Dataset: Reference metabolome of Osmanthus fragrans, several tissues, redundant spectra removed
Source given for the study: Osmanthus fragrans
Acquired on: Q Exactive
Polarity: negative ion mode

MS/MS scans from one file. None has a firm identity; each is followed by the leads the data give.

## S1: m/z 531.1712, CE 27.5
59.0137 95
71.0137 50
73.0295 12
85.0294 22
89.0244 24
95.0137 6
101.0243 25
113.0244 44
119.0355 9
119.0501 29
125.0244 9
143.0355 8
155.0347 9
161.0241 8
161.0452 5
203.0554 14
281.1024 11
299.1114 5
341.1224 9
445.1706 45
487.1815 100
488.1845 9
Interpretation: Losses from the precursor: CO2 to 487.1815, C3H2O3 to 445.1706. Low-mass fragments fit 143.0355 C6H7O4-, 125.0244 C6H5O3-, 119.0501 C8H7O-, 119.0355 C4H7O4-, 113.0244 C5H5O3-, 101.0243 C4H5O3-, 95.0137 C5H3O2-, 89.0244 C3H5O3-, 85.0294 C4H5O2-, 73.0295 C3H5O2-, 71.0137 C3H3O2-, 59.0137 C2H3O2-. Ranked ion formulas (unconfirmed): C28H27N4O5S-, score 0.19. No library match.

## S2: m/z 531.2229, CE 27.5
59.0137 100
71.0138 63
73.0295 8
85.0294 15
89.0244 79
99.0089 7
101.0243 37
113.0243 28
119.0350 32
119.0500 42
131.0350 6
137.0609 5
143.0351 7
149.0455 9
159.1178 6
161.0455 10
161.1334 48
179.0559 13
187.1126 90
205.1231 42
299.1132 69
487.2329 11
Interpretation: Losses from the precursor: CO2 to 487.2329. Low-mass fragments fit 159.1178 C12H15-, 143.0351 C6H7O4-, 113.0243 C5H5O3-, 101.0243 C4H5O3-, 99.0089 C4H3O3-, 89.0244 C3H5O3-, 85.0294 C4H5O2-, 73.0295 C3H5O2-, 71.0138 C3H3O2-, 59.0137 C2H3O2-. Formula: undetermined. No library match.

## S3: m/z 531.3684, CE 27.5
59.0137 100 C2H3O2-
96.9601 3
307.2646 2
Interpretation: Best ion formula, uncertain: C32H51O6-. (p = 0.73)

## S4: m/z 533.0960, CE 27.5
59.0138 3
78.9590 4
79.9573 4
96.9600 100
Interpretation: Likely inorganic or metal-containing ion. (p = 0.80)

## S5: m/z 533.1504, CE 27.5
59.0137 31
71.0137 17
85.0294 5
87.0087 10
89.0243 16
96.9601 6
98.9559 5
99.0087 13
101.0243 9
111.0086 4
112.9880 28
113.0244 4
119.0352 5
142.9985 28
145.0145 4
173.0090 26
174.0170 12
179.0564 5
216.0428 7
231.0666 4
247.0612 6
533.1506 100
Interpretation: Low-mass fragments fit 145.0145 C5H5O5-, 142.9985 C5H3O5-, 119.0352 C4H7O4-, 113.0244 C5H5O3-, 111.0086 C5H3O3-, 101.0243 C4H5O3-, 99.0087 C4H3O3-, 89.0243 C3H5O3-, 87.0087 C3H3O3-, 85.0294 C4H5O2-, 71.0137 C3H3O2-, 59.0137 C2H3O2-. Formula: undetermined. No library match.

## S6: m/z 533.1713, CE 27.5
85.0294 8 C4H5O2-
93.0346 2
127.0397 2
191.0558 100 C7H11O6-
192.0594 2
Interpretation: Best ion formula, uncertain: C19H33O17-. (p = 0.82)

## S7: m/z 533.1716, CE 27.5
59.0138 2
85.0295 8 C4H5O2-
87.0086 2
93.0344 3
191.0560 100 C7H11O6-
192.0599 2
Interpretation: Best ion formula, uncertain: C19H33O17-. (p = 0.82)

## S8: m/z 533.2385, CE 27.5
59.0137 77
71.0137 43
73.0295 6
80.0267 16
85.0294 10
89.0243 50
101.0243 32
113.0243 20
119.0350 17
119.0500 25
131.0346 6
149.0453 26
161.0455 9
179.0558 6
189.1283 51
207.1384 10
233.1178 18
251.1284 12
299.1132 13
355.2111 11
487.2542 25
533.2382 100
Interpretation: Low-mass fragments fit 113.0243 C5H5O3-, 101.0243 C4H5O3-, 89.0243 C3H5O3-, 85.0294 C4H5O2-, 73.0295 C3H5O2-, 71.0137 C3H3O2-, 59.0137 C2H3O2-. Ranked ion formulas (unconfirmed): C22H38N4O9P-, score 0.16. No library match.

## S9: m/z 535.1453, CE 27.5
59.0137 14 C2H3O2-
69.0345 19 C4H5O-
71.0137 4 C3H3O2-
95.0502 4 C6H7O-
117.0346 18 C8H5O-
119.0502 15 C8H7O-
121.0295 6 C7H5O2-
121.0658 11 C8H9O-
133.0659 4 C9H9O-
145.0294 100 C9H5O2-
161.0606 10 C10H9O2-
163.0399 17 C9H7O3-
165.0554 4 C9H9O3-
177.0557 4 C10H9O3-
205.0502 11 C11H9O4-
209.0453 6 C10H9O5-
235.0607 6
265.0714 13
345.1189 5 C15H21O9-
389.1089 4 C16H21O11-
491.1554 12 C24H27O11- (CO2 lost)
535.1461 20 C25H27O13- precursor
Interpretation: Tentatively CC1OC(=O)CC2C(C(=O)O)=COC(OC3OC(COC(=O)C=Cc4ccc(O)cc4)C(O)C(O)C3O)C12 or a related isomer (C25H28O13, [M-H]-). (p = 0.51).
Ranked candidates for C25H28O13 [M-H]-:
- CC1OC(=O)CC2C(C(=O)O)=COC(OC3OC(COC(=O)C=Cc4ccc(O)cc4)C(O)C(O)C3O)C12, p=0.09
- C=CC1C(OC2OC(COC(=O)C=Cc3ccc(O)cc3)C(O)C(O)C2O)OC=C(C(=O)O)C1CC(=O)O, p=0.05
- other, p=0.86

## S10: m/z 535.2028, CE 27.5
59.0137 4
137.0970 78 C9H13O-
139.0764 5 C8H11O2-
181.0868 100 C10H13O3-
182.0900 3
Interpretation: Best ion formula, uncertain: C23H35O14-. (p = 0.88)

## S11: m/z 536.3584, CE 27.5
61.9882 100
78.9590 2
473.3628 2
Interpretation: Best ion formula, uncertain: C30H50NO7-. (p = 0.81)

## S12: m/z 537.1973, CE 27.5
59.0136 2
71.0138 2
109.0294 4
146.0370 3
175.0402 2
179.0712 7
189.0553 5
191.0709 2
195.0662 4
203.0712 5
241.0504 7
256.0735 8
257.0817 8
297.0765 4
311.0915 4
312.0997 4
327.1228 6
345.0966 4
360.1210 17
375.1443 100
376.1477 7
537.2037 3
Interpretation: Likely formula C26H34O12 ([M-H]-, ion C26H33O12-).

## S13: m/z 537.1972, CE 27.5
59.0137 27 C2H3O2-
71.0138 16 C3H3O2-
89.0244 22 C3H5O3-
101.0244 8 C4H5O3-
119.0350 8 C4H7O4-
122.0374 26 C7H6O2-•
136.0166 9
146.0372 45 C9H6O2-•
151.0399 10 C8H7O3-
161.0605 15 C10H9O2-
164.0478 31 C9H8O3-•
175.0397 8 C10H7O3-
176.0476 13 C10H8O3-•
179.0711 100 C10H11O3-
180.0427 14 C9H8O4-•
191.0712 26 C11H11O3-
195.0660 49 C10H11O4-
207.0660 8 C11H11O4-
327.1235 21 C19H19O5-
339.1231 21
345.1335 14
375.1443 87
Interpretation: Tentatively Olivil 4'-O-glucoside, COc1cc(C2OCC(O)(Cc3ccc(OC4OC(CO)C(O)C(O)C4O)c(OC)c3)C2CO)ccc1O or a related isomer (C26H34O12, [M-H]-). (p = 0.52)

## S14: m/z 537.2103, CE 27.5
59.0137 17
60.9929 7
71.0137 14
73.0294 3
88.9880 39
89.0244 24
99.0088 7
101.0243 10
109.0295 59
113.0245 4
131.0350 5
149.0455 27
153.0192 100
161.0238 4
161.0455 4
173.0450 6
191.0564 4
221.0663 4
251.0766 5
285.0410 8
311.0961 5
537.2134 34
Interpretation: Low-mass fragments fit 109.0295 C6H5O2-, 101.0243 C4H5O3-, 99.0088 C4H3O3-, 89.0244 C3H5O3-, 71.0137 C3H3O2-, 59.0137 C2H3O2-. Formula: undetermined. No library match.

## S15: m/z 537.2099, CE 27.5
59.0137 27 C2H3O2-
71.0136 12 C3H3O2-
73.0295 3 C3H5O2-
85.0297 4 C4H5O2-
89.0244 40 C3H5O3-
90.0274 4
101.0243 14 C4H5O3-
113.0243 6 C5H5O3-
119.0348 7 C4H7O4-
120.0383 3
131.0354 5 C5H7O4-
143.0350 3 C6H7O4-
149.0454 16 C5H9O5-
151.0408 3 C8H7O3-
179.0558 6 C6H11O6-
180.0599 3
280.0733 3
296.0989 4
297.1024 3
355.1190 4
357.1242 6
537.2104 100 C24H38ClO11- precursor
Interpretation: Likely formula C24H38O11 ([M+Cl]-, ion C24H38ClO11-). (p = 0.73).
Ranked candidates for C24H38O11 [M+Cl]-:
- CC1=C(C=CC(C)OC2OC(COC3OCC(O)C(O)C3O)C(O)C(O)C2O)C(C)(C)CC(=O)C1, p=0.09
- CC(=O)C=CC1=C(C)CC(OC2OC(COC3OCC(O)(CO)C3O)C(O)C(O)C2O)CC1(C)C, p=0.07
- other, p=0.84

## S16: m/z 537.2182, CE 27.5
59.0137 94 C2H3O2-
61.9882 12
71.0137 70 C3H3O2-
85.0293 26 C4H5O2-
88.9880 24 C2HO4-
89.0243 92 C3H5O3-
101.0243 36 C4H5O3-
113.0243 27 C5H5O3-
119.0349 31 C4H7O4-
133.0293 16 C8H5O2-
135.0451 27 C8H7O2-
150.0321 13 C8H6O3-•
161.0242 31 C9H5O3-
179.0350 19 C9H7O4-
179.0559 18 C6H11O6-
191.0557 13 C7H11O6-
193.0499 13
327.0504 41
327.1228 25
447.0926 40
501.1616 27
537.2198 100 C23H37O14- precursor
Interpretation: Best ion formula, uncertain: C23H37O14-. (p = 0.87)

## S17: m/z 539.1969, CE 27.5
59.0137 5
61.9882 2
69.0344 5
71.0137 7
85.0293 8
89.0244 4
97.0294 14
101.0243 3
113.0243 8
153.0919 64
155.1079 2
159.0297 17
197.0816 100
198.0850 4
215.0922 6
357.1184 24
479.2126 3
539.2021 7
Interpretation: Low-mass fragments fit 113.0243 C5H5O3-, 97.0294 C5H5O2-, 85.0293 C4H5O2-, 71.0137 C3H3O2-, 69.0344 C4H5O-, 59.0137 C2H3O2-. Formula: undetermined. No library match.

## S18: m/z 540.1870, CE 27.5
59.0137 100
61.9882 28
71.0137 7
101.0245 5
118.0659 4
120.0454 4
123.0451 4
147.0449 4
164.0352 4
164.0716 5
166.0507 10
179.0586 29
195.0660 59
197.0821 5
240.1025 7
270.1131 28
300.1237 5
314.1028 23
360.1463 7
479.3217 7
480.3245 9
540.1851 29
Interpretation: Low-mass fragments fit 71.0137 C3H3O2-, 59.0137 C2H3O2-. Formula: undetermined. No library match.

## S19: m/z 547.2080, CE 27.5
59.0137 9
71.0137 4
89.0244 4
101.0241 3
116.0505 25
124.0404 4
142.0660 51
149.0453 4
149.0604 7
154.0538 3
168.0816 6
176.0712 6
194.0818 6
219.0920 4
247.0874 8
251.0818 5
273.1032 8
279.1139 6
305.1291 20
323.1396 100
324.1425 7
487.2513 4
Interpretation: Low-mass fragments fit 142.0660 C10H8N-, 116.0505 C8H6N-, 59.0137 C2H3O2-. Formula: undetermined. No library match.

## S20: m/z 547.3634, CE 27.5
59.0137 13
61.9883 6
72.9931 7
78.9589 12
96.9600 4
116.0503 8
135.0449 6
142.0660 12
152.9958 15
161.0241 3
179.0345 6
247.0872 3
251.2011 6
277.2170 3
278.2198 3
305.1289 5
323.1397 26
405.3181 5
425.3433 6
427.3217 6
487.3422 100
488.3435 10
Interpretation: Ion formula C32H51O7-; adduct and structure open.

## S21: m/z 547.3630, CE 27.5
59.0137 100 C2H3O2-
61.9883 7
439.3232 2
443.3539 4
487.3429 8 C30H47O5- (C2H4O2 lost)
547.3669 6 C32H51O7- precursor
Interpretation: Best ion formula, uncertain: C32H51O7-. (p = 0.72)

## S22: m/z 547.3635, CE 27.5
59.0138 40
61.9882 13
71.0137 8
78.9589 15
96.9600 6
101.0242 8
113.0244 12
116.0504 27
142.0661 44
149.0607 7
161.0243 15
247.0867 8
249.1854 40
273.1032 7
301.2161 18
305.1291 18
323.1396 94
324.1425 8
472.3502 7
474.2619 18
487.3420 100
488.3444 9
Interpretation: Ion formula C32H51O7-; adduct and structure open.
